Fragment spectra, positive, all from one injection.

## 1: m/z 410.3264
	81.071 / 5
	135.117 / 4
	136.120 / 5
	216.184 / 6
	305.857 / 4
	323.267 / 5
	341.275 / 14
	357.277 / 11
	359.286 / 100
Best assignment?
Tentative composition C24H44NO4+. Much of the strong signal is not assigned to this ion. Observed at 462 s.

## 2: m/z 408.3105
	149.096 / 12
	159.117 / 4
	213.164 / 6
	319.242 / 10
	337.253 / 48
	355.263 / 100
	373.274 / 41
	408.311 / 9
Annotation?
[M+NH4]+ of C24H38O4; probably 7alpha-hydroxy-3-oxo-5beta-cholan-24-oate, CC(CCC(=O)O)C1CCC2C3C(O)CC4CC(=O)CCC4(C)C3CCC12C or a near isomer. Likely class: Steroids and steroid derivatives. Estimated probability 0.82. Observed at 462 s.
Chance of each structure for C24H38O4 [M+NH4]+: 12alpha-hydroxy-3-oxo-5beta-cholan-24-oate, CC(CCC(=O)O)C1CCC2C3CCC4CC(=O)CCC4(C)C3CC(O)C12C: 0.28; 7alpha-hydroxy-3-oxo-5beta-cholan-24-oate, CC(CCC(=O)O)C1CCC2C3C(O)CC4CC(=O)CCC4(C)C3CCC12C: 0.21; CC(CCC(=O)O)C1CCC2C3CC(=O)C4CC(O)CCC4(C)C3CCC12C: 0.03; something else: 0.48
Peak formulas, by exact mass: 149.096: C10H13O+; 159.117: C12H15+; 213.164: C16H21+; 319.242: C24H31+ (H11NO4 lost); 337.253: C24H33O+ (H9NO3 lost); 355.263: C24H35O2+ (2 H2O + NH3 lost); 373.274: C24H37O3+ (H2O + NH3 lost); 408.311: C24H42NO4+ (precursor)

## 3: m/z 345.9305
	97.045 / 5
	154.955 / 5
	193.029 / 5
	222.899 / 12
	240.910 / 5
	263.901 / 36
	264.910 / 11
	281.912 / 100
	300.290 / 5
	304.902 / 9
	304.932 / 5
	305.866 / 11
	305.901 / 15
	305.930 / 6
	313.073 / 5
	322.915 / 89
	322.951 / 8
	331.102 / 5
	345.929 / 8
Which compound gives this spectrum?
Likely inorganic or metal-containing ion. Estimated probability 0.80. Observed at 475 s.

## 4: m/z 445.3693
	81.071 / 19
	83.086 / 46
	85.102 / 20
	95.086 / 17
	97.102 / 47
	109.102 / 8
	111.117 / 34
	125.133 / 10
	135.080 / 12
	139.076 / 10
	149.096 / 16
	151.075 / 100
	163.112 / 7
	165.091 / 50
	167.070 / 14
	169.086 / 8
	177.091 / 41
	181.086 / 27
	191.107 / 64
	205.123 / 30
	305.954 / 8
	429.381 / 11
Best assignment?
Ion formula C29H49O3+; adduct and structure open. Likely class: Prenol lipids. A better scan would help confirm this. Estimated probability 0.96. Observed at 503 s.
Chance of each structure for C29H48O3 [M+H]+: Cc1c(C)c2c(c(C)c1O)CC(=O)C(C)(CCCC(C)CCCC(C)CCCC(C)C)O2: 0.08; Cc1c(C)c2c(c(C)c1O)CCC(C)(CCCC(C)CCCC(C)CCCC1(C)CO1)O2 (in silico): 0.06; Cc1c(C)c2c(c(C)c1O)CCC(C)(CCCC(C)CCCC(C)CCC1OC1(C)C)O2 (in silico): 0.03; something else: 0.83
Peak formulas, by exact mass: 81.071: C6H9+; 83.086: C6H11+; 85.102: C6H13+; 95.086: C7H11+; 97.102: C7H13+; 109.102: C8H13+; 111.117: C8H15+; 125.133: C9H17+; 135.080: C9H11O+; 139.076: C8H11O2+; 149.096: C10H13O+; 151.075: C9H11O2+; 163.112: C11H15O+; 165.091: C10H13O2+; 167.070: C9H11O3+; 169.086: C9H13O3+; 177.091: C11H13O2+; 181.086: C10H13O3+; 191.107: C12H15O2+; 205.123: C13H17O2+

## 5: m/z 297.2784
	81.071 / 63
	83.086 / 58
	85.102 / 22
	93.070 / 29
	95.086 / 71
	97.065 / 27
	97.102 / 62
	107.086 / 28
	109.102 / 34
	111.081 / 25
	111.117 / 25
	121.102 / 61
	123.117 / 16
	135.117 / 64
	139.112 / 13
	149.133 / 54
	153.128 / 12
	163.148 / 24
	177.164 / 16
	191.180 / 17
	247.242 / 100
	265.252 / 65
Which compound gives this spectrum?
Likely formula C19H36O2 ([M+H]+, ion C19H37O2+). Likely class: Fatty Acyls. Estimated probability 0.84. Observed at 513 s.
Peak formulas, by exact mass: 81.071: C6H9+; 83.086: C6H11+; 85.102: C6H13+; 93.070: C7H9+; 95.086: C7H11+; 97.065: C6H9O+; 97.102: C7H13+; 107.086: C8H11+; 109.102: C8H13+; 111.081: C7H11O+; 111.117: C8H15+; 121.102: C9H13+; 123.117: C9H15+; 135.117: C10H15+; 139.112: C9H15O+; 149.133: C11H17+; 153.128: C10H17O+; 163.148: C12H19+; 247.242: C18H31+ (CH6O2 lost); 265.252: C18H33O+ (CH4O lost)

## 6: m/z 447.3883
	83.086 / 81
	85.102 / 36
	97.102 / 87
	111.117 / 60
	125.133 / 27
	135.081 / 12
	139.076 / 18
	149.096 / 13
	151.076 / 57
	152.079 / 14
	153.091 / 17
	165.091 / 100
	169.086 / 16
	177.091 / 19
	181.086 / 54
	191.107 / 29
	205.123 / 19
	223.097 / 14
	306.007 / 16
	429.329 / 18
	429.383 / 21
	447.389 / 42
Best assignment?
Fragments with one fitting formula: 149.096 C10H13O+, 125.133 C9H17+, 111.117 C8H15+, 97.102 C7H13+, 85.102 C6H13+, 83.086 C6H11+. Observed at 520 s.

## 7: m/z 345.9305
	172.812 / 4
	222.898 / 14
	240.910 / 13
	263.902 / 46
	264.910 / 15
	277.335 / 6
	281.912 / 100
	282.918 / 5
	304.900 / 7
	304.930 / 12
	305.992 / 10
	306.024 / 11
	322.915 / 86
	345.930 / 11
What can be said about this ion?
Likely inorganic or metal-containing ion. Estimated probability 0.80. Observed at 520 s.

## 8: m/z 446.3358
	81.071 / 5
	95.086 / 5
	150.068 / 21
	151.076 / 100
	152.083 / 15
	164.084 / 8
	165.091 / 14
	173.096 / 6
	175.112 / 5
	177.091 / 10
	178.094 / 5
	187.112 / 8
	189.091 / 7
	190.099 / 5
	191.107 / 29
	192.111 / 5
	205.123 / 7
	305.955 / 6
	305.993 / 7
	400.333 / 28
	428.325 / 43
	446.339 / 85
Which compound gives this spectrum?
Ranked ion formulas (unconfirmed): C24H45N3NaO3+ (score 0.11, explains 82%). Neutral losses: H2O to 428.325. Fragments with one fitting formula: 95.086 C7H11+, 81.071 C6H9+. Observed at 521 s.

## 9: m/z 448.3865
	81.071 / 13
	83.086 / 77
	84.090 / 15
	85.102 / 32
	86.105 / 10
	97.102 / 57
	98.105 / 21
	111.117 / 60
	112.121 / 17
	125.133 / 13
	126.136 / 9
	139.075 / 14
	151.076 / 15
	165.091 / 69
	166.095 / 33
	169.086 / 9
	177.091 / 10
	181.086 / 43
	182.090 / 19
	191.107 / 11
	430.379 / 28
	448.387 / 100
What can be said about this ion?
Tentative composition C29H51O3+. Likely class: Prenol lipids. The selected precursor is its M+1 isotope peak. Estimated probability 0.90. Observed at 535 s.

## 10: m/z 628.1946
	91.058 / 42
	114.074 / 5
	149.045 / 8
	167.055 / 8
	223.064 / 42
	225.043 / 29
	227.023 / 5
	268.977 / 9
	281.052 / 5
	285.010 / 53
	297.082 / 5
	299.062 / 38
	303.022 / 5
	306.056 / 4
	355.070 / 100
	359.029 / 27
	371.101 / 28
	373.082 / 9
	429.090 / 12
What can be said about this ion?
Likely siloxane background ion. Estimated probability 0.95. Observed at 535 s.

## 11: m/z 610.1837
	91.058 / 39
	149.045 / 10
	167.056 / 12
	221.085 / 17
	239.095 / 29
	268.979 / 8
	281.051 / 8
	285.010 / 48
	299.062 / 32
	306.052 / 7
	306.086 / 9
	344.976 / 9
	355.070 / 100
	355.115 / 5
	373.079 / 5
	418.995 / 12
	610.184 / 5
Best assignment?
Likely siloxane background ion. Estimated probability 0.95. Observed at 550 s.

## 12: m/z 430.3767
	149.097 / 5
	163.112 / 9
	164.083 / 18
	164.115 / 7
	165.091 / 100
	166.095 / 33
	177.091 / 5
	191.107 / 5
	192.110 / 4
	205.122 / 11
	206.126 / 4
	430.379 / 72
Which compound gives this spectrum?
Tentative composition C29H49O2+. Likely class: Prenol lipids. The selected precursor is its M+1 isotope peak. Estimated probability 0.88. Observed at 557 s.

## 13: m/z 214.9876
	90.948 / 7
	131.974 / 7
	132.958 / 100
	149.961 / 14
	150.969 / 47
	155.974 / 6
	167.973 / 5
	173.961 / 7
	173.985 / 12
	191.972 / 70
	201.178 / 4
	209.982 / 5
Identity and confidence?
Likely inorganic or metal-containing ion. Estimated probability 0.80. Observed at 646 s.

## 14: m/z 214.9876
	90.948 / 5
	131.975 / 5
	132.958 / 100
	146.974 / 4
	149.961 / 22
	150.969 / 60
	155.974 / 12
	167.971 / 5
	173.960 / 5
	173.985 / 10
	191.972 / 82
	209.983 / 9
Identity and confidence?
Likely inorganic or metal-containing ion. Estimated probability 0.80. Observed at 672 s.

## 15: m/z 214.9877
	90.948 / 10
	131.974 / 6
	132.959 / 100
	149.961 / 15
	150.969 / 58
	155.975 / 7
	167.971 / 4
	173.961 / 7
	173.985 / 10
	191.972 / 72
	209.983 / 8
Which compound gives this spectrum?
Likely inorganic or metal-containing ion. Estimated probability 0.80. Observed at 697 s.

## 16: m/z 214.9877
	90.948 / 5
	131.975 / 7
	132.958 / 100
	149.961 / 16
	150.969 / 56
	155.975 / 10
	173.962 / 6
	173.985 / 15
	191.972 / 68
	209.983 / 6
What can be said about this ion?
Likely inorganic or metal-containing ion. Estimated probability 0.80. Observed at 718 s.

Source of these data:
Source: Mus musculus
Mass spectrometer: Q Exactive
This injection: method: C18 reverse phase, positive ESI, Q Exactive; extract: methanol-water (4:1); material: feces; health: healthy
Project: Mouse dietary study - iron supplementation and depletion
Keywords: Dietary study, iron, metals
